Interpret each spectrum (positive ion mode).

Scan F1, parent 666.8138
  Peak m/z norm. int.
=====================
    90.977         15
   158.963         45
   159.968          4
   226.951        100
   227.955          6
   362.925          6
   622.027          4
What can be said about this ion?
Reads as inorganic or metal-containing ion. Estimated probability 0.80. RT 12.2 min.

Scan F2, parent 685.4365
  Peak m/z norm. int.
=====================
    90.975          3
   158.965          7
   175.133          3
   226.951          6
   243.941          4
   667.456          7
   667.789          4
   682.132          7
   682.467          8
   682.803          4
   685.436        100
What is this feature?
Best ion formula, uncertain: C42H63NaO4P+. Another ion of the same compound would help confirm this. RT 11.9 min.

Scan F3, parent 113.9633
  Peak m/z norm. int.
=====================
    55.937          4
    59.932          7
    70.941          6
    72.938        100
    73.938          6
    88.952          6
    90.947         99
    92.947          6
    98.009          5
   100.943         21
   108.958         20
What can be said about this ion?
Reads as inorganic or metal-containing ion. Estimated probability 0.80. RT 12.4 min.

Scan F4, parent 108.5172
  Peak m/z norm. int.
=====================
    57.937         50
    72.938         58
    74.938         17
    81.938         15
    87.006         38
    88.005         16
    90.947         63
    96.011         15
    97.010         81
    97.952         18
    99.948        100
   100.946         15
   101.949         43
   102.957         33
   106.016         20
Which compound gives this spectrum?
Reads as inorganic or metal-containing ion. This scan alone may not settle the call. Estimated probability 0.76. RT 12.4 min.

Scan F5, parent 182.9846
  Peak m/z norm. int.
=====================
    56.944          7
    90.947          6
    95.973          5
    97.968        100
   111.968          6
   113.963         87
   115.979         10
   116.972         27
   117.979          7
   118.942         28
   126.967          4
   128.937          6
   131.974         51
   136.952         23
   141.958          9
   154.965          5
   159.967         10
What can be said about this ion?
Reads as inorganic or metal-containing ion. Estimated probability 0.80. RT 12.5 min.

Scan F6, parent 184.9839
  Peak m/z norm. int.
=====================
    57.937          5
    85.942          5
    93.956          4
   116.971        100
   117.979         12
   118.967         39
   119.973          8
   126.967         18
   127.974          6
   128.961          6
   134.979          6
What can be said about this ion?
Reads as inorganic or metal-containing ion. Estimated probability 0.80. RT 11.9 min.

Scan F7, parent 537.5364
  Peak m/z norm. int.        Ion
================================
   162.997          5
   281.296         14
   282.279        100 C18H36NO+
   283.283         27
   299.306         33 C18H39N2O+
   300.308          6
Identity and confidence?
Tentatively N-[2-(hexadecanoylamino)ethyl]hexadecanamide, CCCCCCCCCCCCCCCC(=O)NCCNC(=O)CCCCCCCCCCCCCCC or a related isomer (C34H68N2O2, [M+H]+). This scan alone may not settle the call. Estimated probability 0.56. RT 12.0 min.
Candidates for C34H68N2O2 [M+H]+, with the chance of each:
- 0.56 N-[2-(hexadecanoylamino)ethyl]hexadecanamide, CCCCCCCCCCCCCCCC(=O)NCCNC(=O)CCCCCCCCCCCCCCC
- 0.44 other

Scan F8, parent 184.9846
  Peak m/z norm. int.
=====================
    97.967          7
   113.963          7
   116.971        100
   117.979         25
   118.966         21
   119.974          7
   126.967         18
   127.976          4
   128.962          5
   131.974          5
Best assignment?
Reads as inorganic or metal-containing ion. Estimated probability 0.80. RT 12.4 min.

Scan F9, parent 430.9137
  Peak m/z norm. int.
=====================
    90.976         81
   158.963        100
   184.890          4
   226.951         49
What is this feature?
Reads as salt cluster ion (C6H6O12Na7+). Estimated probability 0.84. RT 12.3 min.

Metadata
Species: Rattus norvegicus
Mass spectrometer: impact
Method: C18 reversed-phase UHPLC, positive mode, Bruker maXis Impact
Material: cecal content
